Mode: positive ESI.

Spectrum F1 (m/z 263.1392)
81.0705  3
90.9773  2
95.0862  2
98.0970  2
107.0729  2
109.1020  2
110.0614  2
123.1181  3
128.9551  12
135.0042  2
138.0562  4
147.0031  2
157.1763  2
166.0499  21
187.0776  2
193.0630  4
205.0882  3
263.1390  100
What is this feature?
Ion formula probably C14H19N2O3+. This spectrum alone may not be enough to confirm it. RT 280 s.

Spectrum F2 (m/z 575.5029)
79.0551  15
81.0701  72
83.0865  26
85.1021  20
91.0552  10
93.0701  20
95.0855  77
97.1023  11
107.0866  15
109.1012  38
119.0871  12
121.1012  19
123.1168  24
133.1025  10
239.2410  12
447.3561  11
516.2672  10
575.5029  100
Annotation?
Low-mass fragments fit 123.1168 C9H15+, 121.1012 C9H13+, 109.1012 C8H13+, 95.0855 C7H11+, 93.0701 C7H9+, 85.1021 C6H13+, 81.0701 C6H9+, 79.0551 C6H7+. RT 289 s.

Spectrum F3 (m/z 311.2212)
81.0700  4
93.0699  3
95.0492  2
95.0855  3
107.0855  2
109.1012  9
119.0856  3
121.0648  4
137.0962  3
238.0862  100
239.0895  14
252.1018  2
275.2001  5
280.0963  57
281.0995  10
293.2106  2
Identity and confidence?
Ion formula probably C18H31O4+. A better scan would help confirm this. Much of the strong signal is not assigned to this ion. RT 294 s.

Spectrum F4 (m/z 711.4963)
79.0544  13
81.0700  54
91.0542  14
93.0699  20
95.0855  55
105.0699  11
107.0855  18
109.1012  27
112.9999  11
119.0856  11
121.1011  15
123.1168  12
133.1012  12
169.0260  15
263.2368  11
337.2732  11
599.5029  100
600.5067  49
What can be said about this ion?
Tentatively CCCCCC=CCC=CCCCCCCCC(=O)OCC(COP(=O)(O)OC)OC(=O)CCCCCCCC=CCC=CCCCCC or a related isomer (C40H71O8P, [M+H]+). RT 311 s.
Structure candidates for C40H71O8P [M+H]+, most likely first: CCCCCC=CCC=CCCCCCCCC(=O)OCC(COP(=O)(O)OC)OC(=O)CCCCCCCC=CCC=CCCCCC, p=0.55; something else, p=0.45
Annotated peaks: 79.0544: C6H7+; 81.0700: C6H9+; 91.0542: C7H7+; 93.0699: C7H9+; 95.0855: C7H11+; 105.0699: C8H9+; 107.0855: C8H11+; 109.1012: C8H13+; 112.9999: CH6O4P+; 119.0856: C9H11+; 121.1011: C9H13+; 123.1168: C9H15+; 133.1012: C10H13+; 169.0260: C4H10O5P+; 263.2368: C18H31O+; 337.2732: C21H37O3+; 599.5029: C39H67O4+

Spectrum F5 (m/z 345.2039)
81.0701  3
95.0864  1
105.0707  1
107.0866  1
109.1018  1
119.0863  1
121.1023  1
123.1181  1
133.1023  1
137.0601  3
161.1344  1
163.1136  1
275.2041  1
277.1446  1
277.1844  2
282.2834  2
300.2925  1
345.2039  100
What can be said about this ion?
Ion formula probably C19H30NaO4+. RT 303 s.

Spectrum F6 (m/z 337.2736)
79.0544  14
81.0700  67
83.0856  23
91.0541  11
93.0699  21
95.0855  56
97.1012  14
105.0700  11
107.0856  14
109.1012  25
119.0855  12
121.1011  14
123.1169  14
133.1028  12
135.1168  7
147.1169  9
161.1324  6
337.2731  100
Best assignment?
A weak lead: MG 18:2, C21H38O4, [M+H-H2O]+. RT 291 s.
Annotated peaks: 79.0544: C6H7+; 81.0700: C6H9+; 83.0856: C6H11+; 91.0541: C7H7+; 93.0699: C7H9+; 95.0855: C7H11+; 97.1012: C7H13+; 105.0700: C8H9+; 107.0856: C8H11+; 109.1012: C8H13+; 119.0855: C9H11+; 121.1011: C9H13+; 123.1169: C9H15+; 135.1168: C10H15+; 147.1169: C11H15+; 161.1324: C12H17+; 337.2731: C21H37O3+ precursor

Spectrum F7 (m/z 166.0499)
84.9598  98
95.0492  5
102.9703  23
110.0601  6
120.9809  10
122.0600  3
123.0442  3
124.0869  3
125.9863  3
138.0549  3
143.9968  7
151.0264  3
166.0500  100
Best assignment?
Reads as calcium adduct ion (CaC2H12N3O3+). RT 290 s.

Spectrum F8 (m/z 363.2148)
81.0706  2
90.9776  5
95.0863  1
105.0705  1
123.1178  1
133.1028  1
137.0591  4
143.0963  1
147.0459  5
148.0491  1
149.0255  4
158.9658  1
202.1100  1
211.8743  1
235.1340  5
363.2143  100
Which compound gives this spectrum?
Ion formula probably C19H32NaO5+. A better scan would help confirm this. RT 288 s.

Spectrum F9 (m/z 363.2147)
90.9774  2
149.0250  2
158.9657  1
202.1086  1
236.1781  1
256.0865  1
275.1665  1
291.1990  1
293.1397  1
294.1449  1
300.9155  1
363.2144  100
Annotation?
Ion formula probably C19H32NaO5+. A better scan would help confirm this. RT 280 s.

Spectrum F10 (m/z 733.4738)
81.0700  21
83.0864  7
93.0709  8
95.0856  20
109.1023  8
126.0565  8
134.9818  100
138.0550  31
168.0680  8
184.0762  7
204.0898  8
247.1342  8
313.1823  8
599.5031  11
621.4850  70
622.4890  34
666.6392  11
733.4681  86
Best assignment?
Low-mass fragments fit 95.0856 C7H11+, 83.0864 C6H11+, 81.0700 C6H9+. RT 309 s.

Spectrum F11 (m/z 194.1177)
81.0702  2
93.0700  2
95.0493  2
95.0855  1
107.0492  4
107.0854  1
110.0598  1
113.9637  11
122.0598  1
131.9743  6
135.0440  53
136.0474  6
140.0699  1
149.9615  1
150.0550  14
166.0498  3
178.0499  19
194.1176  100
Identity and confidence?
C11H16NO2+; most likely C11H15NO2 as [M+H]+. No structure assigned. RT 281 s.
Annotated peaks: 93.0700: C7H9+; 107.0492: C7H7O+; 135.0440: C8H7O2+; 150.0550: C8H8NO2+; 194.1176: C11H16NO2+ precursor

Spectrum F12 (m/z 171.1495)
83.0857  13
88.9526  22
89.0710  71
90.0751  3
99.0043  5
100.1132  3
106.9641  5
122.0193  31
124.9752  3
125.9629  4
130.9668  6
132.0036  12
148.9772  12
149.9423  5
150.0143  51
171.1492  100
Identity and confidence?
Ion formula probably C9H19N2O+. A better scan would help confirm this. RT 281 s.

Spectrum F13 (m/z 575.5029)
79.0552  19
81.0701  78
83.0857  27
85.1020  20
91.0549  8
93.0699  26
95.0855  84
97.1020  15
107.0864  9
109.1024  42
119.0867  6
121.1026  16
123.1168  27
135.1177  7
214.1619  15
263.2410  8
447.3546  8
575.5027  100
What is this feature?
Low-mass fragments fit 135.1177 C10H15+, 123.1168 C9H15+, 107.0864 C8H11+, 97.1020 C7H13+, 95.0855 C7H11+, 93.0699 C7H9+, 91.0549 C7H7+, 85.1020 C6H13+, 83.0857 C6H11+, 81.0701 C6H9+, 79.0552 C6H7+. RT 283 s.

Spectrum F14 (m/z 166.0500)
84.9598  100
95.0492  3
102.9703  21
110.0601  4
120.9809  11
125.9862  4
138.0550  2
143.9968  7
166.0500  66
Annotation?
Reads as calcium adduct ion (CaC2H12N3O3+). RT 284 s.

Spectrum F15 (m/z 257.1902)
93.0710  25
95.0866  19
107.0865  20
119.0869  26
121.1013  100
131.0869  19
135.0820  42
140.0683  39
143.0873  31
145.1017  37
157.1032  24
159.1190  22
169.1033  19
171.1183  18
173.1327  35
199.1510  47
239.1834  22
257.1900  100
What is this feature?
Composition C18H25O+; not identified further. This ion alone may not settle the call. RT 281 s.

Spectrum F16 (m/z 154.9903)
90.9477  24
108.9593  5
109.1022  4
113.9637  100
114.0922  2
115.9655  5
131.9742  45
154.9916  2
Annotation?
Likely inorganic or metal-containing ion. RT 286 s.

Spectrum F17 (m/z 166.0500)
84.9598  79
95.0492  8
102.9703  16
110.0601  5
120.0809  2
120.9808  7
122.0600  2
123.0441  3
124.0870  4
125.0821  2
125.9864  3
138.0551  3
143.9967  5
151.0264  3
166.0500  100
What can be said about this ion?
Reads as calcium adduct ion (CaC2H12N3O3+). RT 296 s.

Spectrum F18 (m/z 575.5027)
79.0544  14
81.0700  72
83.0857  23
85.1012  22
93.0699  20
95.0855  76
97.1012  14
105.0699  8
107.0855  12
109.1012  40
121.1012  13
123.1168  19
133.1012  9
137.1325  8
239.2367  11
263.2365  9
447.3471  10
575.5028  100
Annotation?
Ion formula probably C37H67O4+. A better scan would help confirm this. RT 307 s.
Annotated peaks: 79.0544: C6H7+; 81.0700: C6H9+; 83.0857: C6H11+; 85.1012: C6H13+; 93.0699: C7H9+; 95.0855: C7H11+; 97.1012: C7H13+; 105.0699: C8H9+; 107.0855: C8H11+; 109.1012: C8H13+; 121.1012: C9H13+; 123.1168: C9H15+; 133.1012: C10H13+; 137.1325: C10H17+; 239.2367: C16H31O+; 263.2365: C18H31O+; 447.3471: C28H47O4+; 575.5028: C37H67O4+ precursor

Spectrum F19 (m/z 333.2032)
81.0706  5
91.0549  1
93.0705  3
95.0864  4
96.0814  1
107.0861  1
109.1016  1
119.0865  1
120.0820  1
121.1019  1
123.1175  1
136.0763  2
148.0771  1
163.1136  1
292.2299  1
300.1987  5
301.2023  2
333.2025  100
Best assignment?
Low-mass fragments fit 123.1175 C9H15+, 121.1019 C9H13+, 109.1016 C8H13+, 107.0861 C8H11+, 96.0814 C6H10N+, 95.0864 C7H11+, 93.0705 C7H9+, 91.0549 C7H7+, 81.0706 C6H9+. Commonly read as 91.0549 (benzyl or tropylium), though other structures fit. RT 285 s.

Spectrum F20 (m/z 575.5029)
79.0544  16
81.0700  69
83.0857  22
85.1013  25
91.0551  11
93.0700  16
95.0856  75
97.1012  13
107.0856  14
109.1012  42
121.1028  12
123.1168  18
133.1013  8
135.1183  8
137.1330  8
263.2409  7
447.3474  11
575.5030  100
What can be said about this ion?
Ion formula probably C37H67O4+. This spectrum alone may not be enough to confirm it. RT 295 s.
Annotated peaks: 79.0544: C6H7+; 81.0700: C6H9+; 83.0857: C6H11+; 85.1013: C6H13+; 91.0551: C7H7+; 93.0700: C7H9+; 95.0856: C7H11+; 97.1012: C7H13+; 107.0856: C8H11+; 109.1012: C8H13+; 123.1168: C9H15+; 133.1013: C10H13+; 137.1330: C10H17+; 447.3474: C28H47O4+; 575.5030: C37H67O4+ precursor

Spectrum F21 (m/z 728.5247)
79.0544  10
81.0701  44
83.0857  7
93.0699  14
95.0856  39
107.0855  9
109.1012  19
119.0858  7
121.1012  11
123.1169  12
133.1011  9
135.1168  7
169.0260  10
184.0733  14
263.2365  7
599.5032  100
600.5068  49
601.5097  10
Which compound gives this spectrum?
[M+NH4]+ of C40H71O8P; probably CCCCCC=CCC=CCCCCCCCC(=O)OCC(COP(=O)(O)OC)OC(=O)CCCCCCCC=CCC=CCCCCC or a near isomer. RT 307 s.
Structure candidates for C40H71O8P [M+NH4]+, most likely first: CCCCCC=CCC=CCCCCCCCC(=O)OCC(COP(=O)(O)OC)OC(=O)CCCCCCCC=CCC=CCCCCC, p=0.72; CCC=CCC=CCC=CCCCCCCCCCC(=O)OC(COC(=O)CCCCCCCC=CCCCCCC)COP(=O)(O)OC, p=0.03; something else, p=0.25
Annotated peaks: 79.0544: C6H7+; 81.0701: C6H9+; 83.0857: C6H11+; 93.0699: C7H9+; 95.0856: C7H11+; 107.0855: C8H11+; 109.1012: C8H13+; 119.0858: C9H11+; 121.1012: C9H13+; 123.1169: C9H15+; 133.1011: C10H13+; 135.1168: C10H15+; 169.0260: C4H10O5P+; 184.0733: C5H15NO4P+; 263.2365: C18H31O+; 599.5032: C39H67O4+

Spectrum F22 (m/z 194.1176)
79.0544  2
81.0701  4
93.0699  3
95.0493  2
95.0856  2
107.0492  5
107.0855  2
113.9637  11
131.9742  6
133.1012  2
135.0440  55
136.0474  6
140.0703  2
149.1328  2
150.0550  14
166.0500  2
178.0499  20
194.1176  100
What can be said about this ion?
C11H16NO2+; most likely C11H15NO2 as [M+H]+. No structure assigned. RT 287 s.
Annotated peaks: 81.0701: C6H9+; 93.0699: C7H9+; 107.0492: C7H7O+; 135.0440: C8H7O2+; 150.0550: C8H8NO2+; 194.1176: C11H16NO2+ precursor

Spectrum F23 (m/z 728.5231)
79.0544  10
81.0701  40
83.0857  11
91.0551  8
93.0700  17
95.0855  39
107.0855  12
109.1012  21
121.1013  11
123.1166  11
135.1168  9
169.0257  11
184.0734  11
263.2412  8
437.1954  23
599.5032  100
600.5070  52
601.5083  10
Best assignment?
[M+NH4]+ of C40H71O8P; probably CCCCCC=CCC=CCCCCCCCC(=O)OCC(COP(=O)(O)OC)OC(=O)CCCCCCCC=CCC=CCCCCC or a near isomer. RT 299 s.
Structure candidates for C40H71O8P [M+NH4]+, most likely first: CCCCCC=CCC=CCCCCCCCC(=O)OCC(COP(=O)(O)OC)OC(=O)CCCCCCCC=CCC=CCCCCC, p=0.72; CCC=CCC=CCC=CCCCCCCCCCC(=O)OC(COC(=O)CCCCCCCC=CCCCCCC)COP(=O)(O)OC, p=0.03; something else, p=0.25
Annotated peaks: 79.0544: C6H7+; 81.0701: C6H9+; 83.0857: C6H11+; 91.0551: C7H7+; 93.0700: C7H9+; 95.0855: C7H11+; 107.0855: C8H11+; 109.1012: C8H13+; 121.1013: C9H13+; 123.1166: C9H15+; 135.1168: C10H15+; 169.0257: C4H10O5P+; 184.0734: C5H15NO4P+; 599.5032: C39H67O4+

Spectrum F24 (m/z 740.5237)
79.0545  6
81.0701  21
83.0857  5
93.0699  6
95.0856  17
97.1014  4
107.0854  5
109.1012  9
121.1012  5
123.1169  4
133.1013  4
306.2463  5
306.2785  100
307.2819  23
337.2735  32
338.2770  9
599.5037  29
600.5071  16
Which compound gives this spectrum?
C41H75NO8P+; most likely C41H74NO8P as [M+H]+. No structure assigned. RT 302 s.
Structure candidates for C41H74NO8P [M+H]+, most likely first: LNAPE 18:2/N-18:2, CCCCCC=CCC=CCCCCCCCC(=O)NCCOP(=O)(O)OCC(O)COC(=O)CCCCCCCC=CCC=CCCCCC, p=0.30; something else, p=0.70
Annotated peaks: 79.0545: C6H7+; 81.0701: C6H9+; 83.0857: C6H11+; 93.0699: C7H9+; 95.0856: C7H11+; 107.0854: C8H11+; 109.1012: C8H13+; 121.1012: C9H13+; 123.1169: C9H15+; 133.1013: C10H13+; 306.2785: C20H36NO+; 337.2735: C21H37O3+; 599.5037: C39H67O4+

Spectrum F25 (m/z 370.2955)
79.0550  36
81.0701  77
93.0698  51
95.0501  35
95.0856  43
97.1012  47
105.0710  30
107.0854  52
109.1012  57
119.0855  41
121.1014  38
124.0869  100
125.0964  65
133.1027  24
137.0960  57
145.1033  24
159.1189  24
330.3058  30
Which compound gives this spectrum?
Composition C21H40NO4+; not identified further. RT 307 s.
Annotated peaks: 79.0550: C6H7+; 81.0701: C6H9+; 93.0698: C7H9+; 95.0501: C6H7O+; 95.0856: C7H11+; 97.1012: C7H13+; 107.0854: C8H11+; 109.1012: C8H13+; 119.0855: C9H11+; 121.1014: C9H13+; 125.0964: C8H13O+; 137.0960: C9H13O+

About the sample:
Sample origin: Zea mays
MS platform: Q-Exactive
Preparation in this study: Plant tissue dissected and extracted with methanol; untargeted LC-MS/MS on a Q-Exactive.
Material: corn plant tissue
Treatment: untreated control
Extract: methanol
Data set: Corn-Bacillus Interaction V
